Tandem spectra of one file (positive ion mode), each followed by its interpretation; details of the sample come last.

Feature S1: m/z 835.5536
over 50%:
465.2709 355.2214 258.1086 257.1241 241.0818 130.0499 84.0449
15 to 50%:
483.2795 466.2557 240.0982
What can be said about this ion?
By mass alone: 130.0499 C5H8NO3+, 84.0449 C4H6NO+. RT = 6.6 min

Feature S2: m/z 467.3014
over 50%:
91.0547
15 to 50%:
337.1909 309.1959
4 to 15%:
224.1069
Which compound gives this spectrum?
Ion formula probably C27H39N4O3+. RT = 6.6 min.
Fragment ions: 91.0547 C7H7+ | 224.1069 C15H14NO+ | 309.1959 C20H25N2O+ | 337.1909 C21H25N2O2+

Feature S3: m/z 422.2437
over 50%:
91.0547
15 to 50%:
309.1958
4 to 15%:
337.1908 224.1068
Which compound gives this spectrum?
Ion formula probably C25H32N3O3+. RT = 6.6 min.
Fragment ions: 91.0547 C7H7+ | 224.1068 C15H14NO+ | 309.1958 C20H25N2O+ | 337.1908 C21H25N2O2+

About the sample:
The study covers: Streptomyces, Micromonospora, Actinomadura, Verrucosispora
MS platform: Q Exactive
This injection: strain: PTE-031; extract: ethyl acetate; method: Q Exactive, C18, positive mode; time: 7 days; material: bacterial culture crude extract; medium: medium A1
Study: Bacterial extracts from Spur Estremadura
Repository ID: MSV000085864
